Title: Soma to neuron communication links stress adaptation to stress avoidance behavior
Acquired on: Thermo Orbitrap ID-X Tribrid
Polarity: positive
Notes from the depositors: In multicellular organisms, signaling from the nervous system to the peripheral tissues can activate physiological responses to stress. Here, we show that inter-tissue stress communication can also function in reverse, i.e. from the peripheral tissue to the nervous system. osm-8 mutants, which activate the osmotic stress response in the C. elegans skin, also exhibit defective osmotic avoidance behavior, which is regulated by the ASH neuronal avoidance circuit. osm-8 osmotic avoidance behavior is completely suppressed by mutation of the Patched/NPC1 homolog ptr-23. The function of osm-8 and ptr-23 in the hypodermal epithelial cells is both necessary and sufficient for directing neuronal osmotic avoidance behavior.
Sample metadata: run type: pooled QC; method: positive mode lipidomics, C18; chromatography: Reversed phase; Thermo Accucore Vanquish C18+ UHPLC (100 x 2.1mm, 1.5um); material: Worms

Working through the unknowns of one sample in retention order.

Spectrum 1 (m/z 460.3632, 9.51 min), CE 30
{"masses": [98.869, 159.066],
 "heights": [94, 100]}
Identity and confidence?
Best ion formula, uncertain: C25H50NO6+.
Peak formulas, by exact mass: 159.066 C7H11O4+

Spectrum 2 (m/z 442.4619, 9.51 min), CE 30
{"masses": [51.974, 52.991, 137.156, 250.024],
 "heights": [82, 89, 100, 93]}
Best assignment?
Best ion formula, uncertain: C28H60NO2+. A better scan would help confirm this. Much of the strong signal is not assigned to this ion.

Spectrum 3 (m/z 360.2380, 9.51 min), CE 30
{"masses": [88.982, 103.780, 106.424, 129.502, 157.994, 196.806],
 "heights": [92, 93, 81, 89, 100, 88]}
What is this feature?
Best ion formula, uncertain: C18H34NO6+. A better scan would help confirm this. Much of the strong signal is not assigned to this ion.

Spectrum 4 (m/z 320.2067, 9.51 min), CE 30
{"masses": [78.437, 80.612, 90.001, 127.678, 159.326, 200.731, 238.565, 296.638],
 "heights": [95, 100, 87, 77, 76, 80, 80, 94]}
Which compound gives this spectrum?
Best ion formula, uncertain: C15H30NO6+. This ion alone may not settle the call. Much of the strong signal is not assigned to this ion.

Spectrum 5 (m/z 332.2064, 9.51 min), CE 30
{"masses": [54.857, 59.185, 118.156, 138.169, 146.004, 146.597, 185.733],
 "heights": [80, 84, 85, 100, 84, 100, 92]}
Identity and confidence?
Composition C16H30NO6+; not identified further. A better scan would help confirm this. Much of the strong signal is not assigned to this ion.

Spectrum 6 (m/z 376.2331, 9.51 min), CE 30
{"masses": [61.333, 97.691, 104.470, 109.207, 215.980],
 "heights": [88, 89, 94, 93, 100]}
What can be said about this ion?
Best ion formula, uncertain: C18H34NO7+. A better scan would help confirm this. Much of the strong signal is not assigned to this ion.

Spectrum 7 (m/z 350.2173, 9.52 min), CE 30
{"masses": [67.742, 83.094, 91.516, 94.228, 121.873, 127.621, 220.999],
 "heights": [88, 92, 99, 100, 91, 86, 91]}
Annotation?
Best ion formula, uncertain: C16H32NO7+. This ion alone may not settle the call. Much of the strong signal is not assigned to this ion.

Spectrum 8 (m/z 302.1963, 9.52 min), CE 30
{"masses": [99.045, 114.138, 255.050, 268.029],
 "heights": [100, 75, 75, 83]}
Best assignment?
Best ion formula, uncertain: C15H28NO5+. Much of the strong signal is not assigned to this ion.

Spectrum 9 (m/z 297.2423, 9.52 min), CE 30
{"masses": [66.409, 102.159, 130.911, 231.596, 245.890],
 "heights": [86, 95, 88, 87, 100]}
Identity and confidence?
Best ion formula, uncertain: C18H33O3+. A better scan would help confirm this. Much of the strong signal is not assigned to this ion.

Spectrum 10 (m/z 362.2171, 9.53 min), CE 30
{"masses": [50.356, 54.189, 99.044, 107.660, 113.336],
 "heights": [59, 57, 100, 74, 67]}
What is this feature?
Composition C17H32NO7+; not identified further. A better scan would help confirm this. Much of the strong signal is not assigned to this ion.

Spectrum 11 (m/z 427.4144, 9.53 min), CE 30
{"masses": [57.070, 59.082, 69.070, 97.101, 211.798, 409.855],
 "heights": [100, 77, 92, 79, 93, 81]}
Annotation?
Best ion formula, uncertain: C27H55O3+. A better scan would help confirm this.
Structure candidates for C27H54O3 [M+H]+, most likely first: 2-hydroxyheptacosanoic acid, CCCCCCCCCCCCCCCCCCCCCCCCCC(O)C(=O)O 13% | 22-hydroxyheptacosanoic acid, CCCCCC(O)CCCCCCCCCCCCCCCCCCCCC(=O)O 7% | methyl 2-hydroxyhexacosanoate, CCCCCCCCCCCCCCCCCCCCCCCCC(O)C(=O)OC 5% | methyl (5S)-5-hydroxyhexacosanoate, CCCCCCCCCCCCCCCCCCCCCC(O)CCCC(=O)OC 4% | not listed 71%
Peak formulas, by exact mass: 57.070 C4H9+ | 69.070 C5H9+ | 97.101 C7H13+

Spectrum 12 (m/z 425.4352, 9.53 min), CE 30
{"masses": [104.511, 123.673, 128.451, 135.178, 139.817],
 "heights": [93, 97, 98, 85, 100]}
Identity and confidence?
Best ion formula, uncertain: C28H57O2+. A better scan would help confirm this. Much of the strong signal is not assigned to this ion.

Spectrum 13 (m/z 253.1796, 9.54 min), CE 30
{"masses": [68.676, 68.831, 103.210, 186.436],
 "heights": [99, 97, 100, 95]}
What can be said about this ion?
Best ion formula, uncertain: C15H25O3+. A better scan would help confirm this. Much of the strong signal is not assigned to this ion. The spectrum may be mixed.

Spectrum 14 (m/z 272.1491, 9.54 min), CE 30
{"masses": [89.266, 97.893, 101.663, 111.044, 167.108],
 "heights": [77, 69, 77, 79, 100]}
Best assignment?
Composition C13H22NO5+; not identified further. A better scan would help confirm this. Much of the strong signal is not assigned to this ion.

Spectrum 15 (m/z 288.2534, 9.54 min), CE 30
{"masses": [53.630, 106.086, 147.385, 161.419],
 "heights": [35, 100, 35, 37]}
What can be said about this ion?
Composition C16H34NO3+; not identified further. A better scan would help confirm this. Much of the strong signal is not assigned to this ion.

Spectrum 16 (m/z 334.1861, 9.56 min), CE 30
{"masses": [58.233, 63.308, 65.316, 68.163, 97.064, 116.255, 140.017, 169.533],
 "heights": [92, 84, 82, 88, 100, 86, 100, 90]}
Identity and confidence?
Best ion formula, uncertain: C15H28NO7+. A better scan would help confirm this. Much of the strong signal is not assigned to this ion.

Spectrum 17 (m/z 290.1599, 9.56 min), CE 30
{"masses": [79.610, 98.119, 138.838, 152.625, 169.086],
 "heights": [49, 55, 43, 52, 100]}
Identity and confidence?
Composition C13H24NO6+; not identified further. A better scan would help confirm this. Much of the strong signal is not assigned to this ion.

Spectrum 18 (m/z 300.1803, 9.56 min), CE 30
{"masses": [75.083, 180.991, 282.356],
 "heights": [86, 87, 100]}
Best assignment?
Best ion formula, uncertain: C15H26NO5+. This ion alone may not settle the call. Much of the strong signal is not assigned to this ion. The spectrum may be mixed.

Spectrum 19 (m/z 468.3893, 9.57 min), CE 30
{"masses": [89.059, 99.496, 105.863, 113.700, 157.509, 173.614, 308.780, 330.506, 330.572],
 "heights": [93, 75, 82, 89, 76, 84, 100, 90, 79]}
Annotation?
Best ion formula, uncertain: C24H54NO7+. A better scan would help confirm this. Much of the strong signal is not assigned to this ion.

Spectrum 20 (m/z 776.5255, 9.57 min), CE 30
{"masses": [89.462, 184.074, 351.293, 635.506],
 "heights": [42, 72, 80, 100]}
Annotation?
Best ion formula, uncertain: C44H75NO8P+. A better scan would help confirm this.

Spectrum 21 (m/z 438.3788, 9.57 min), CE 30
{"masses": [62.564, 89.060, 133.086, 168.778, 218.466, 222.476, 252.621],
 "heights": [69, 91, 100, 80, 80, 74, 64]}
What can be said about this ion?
Best ion formula, uncertain: C23H52NO6+. A better scan would help confirm this. Much of the strong signal is not assigned to this ion.

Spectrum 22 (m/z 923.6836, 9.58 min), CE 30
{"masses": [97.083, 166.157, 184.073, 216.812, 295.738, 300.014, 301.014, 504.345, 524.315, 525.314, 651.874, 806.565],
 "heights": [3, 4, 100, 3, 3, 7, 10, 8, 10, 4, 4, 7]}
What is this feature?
Tentatively the lipid PC 44:6;O (C52H92NO9P, [M+NH4]+).
Peak formulas, by exact mass: 184.073 C5H15NO4P+

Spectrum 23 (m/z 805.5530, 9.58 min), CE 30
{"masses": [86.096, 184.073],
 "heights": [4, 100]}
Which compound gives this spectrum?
Best ion formula, uncertain: C44H80NNaO8P+. The selected precursor is its M+1 isotope peak. The spectrum may be mixed.

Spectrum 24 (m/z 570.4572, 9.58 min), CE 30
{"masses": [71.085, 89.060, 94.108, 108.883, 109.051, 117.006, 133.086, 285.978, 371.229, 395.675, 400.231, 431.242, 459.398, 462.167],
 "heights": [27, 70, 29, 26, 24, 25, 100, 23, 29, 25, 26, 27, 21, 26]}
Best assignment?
Composition C29H64NO9+; not identified further. A better scan would help confirm this.

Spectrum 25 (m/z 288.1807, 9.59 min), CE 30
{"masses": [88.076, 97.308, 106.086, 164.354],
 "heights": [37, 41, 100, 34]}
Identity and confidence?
Composition C14H26NO5+; not identified further. The spectrum may be mixed.
Peak formulas, by exact mass: 88.076 C4H10NO+ | 106.086 C4H12NO2+
